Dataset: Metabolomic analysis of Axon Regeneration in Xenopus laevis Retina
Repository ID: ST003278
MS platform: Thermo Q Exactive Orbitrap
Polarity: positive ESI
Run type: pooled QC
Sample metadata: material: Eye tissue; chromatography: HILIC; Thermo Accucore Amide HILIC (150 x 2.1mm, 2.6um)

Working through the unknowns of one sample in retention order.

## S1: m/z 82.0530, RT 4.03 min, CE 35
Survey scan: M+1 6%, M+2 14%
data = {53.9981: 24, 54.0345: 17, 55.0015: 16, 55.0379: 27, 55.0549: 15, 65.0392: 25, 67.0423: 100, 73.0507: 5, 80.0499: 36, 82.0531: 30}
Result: No annotation.

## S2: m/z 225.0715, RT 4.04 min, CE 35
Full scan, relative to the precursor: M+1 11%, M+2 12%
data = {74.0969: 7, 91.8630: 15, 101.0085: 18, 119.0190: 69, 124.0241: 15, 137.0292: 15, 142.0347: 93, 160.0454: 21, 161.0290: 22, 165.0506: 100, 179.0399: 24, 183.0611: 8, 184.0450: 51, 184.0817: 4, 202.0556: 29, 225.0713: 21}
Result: Neutral losses: C2H4O2 to 165.0506.

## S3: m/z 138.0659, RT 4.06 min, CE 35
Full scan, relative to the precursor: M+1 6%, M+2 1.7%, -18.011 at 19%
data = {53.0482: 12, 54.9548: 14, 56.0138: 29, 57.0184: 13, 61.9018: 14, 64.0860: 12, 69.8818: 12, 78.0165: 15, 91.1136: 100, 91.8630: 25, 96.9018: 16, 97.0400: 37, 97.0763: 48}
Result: Ion formula probably C6H8N3O+. This spectrum alone may not be enough to confirm it.

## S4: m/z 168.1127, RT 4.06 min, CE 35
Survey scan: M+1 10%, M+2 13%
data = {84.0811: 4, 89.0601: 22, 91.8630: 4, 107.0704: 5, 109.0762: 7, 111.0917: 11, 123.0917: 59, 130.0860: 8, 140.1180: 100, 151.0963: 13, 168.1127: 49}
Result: Ion formula probably C8H14N3O+. This spectrum alone may not be enough to confirm it. Confidence 0.79.
Peaks: m/z 84.0811 C5H10N+ loss of C3H4N2O; m/z 109.0762 C6H9N2+ loss of C2H5NO; m/z 111.0917 C6H11N2+ loss of C2H3NO; m/z 123.0917 C7H11N2+ loss of CH3NO; m/z 140.1180 C7H14N3+ loss of CO; m/z 168.1127 C8H14N3O+ (precursor)

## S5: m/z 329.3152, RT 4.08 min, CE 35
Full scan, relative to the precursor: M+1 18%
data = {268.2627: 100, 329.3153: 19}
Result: Ion formula C19H41N2O2+; adduct and structure open.

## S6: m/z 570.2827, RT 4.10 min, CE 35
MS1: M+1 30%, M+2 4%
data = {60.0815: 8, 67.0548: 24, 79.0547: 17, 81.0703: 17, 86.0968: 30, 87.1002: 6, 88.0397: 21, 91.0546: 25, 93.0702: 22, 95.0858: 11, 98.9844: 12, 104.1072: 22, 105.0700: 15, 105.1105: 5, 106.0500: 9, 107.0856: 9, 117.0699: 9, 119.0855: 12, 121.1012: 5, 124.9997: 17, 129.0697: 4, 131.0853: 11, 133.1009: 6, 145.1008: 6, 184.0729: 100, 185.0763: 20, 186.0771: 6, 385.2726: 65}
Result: A weak lead: LPS 22:6, C28H44NO9P, [M+H]+. Confidence 0.59.
Peaks: m/z 60.0815 C3H10N+; m/z 67.0548 C5H7+; m/z 79.0547 C6H7+; m/z 81.0703 C6H9+; m/z 86.0968 C5H12N+; m/z 88.0397 C3H6NO2+; m/z 91.0546 C7H7+; m/z 93.0702 C7H9+; m/z 95.0858 C7H11+; m/z 98.9844 H4O4P+; m/z 104.1072 C5H14NO+; m/z 105.0700 C8H9+; m/z 106.0500 C3H8NO3+; m/z 107.0856 C8H11+; m/z 117.0699 C9H9+; m/z 119.0855 C9H11+; m/z 121.1012 C9H13+; m/z 124.9997 C2H6O4P+; m/z 129.0697 C10H9+; m/z 131.0853 C10H11+; m/z 133.1009 C10H13+; m/z 145.1008 C11H13+; m/z 184.0729 C5H15NO4P+

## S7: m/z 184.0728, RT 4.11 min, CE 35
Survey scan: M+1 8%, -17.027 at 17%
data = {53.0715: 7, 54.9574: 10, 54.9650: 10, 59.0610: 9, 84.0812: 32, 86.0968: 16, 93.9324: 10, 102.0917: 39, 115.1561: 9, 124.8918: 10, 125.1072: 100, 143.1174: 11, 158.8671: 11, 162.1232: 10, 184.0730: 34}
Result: Ion formula C5H15NO4P+; adduct and structure open. May be an in-source fragment.

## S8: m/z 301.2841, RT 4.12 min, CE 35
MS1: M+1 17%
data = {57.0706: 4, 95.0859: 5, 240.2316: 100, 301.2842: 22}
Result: Ion formula C17H37N2O2+; adduct and structure open.
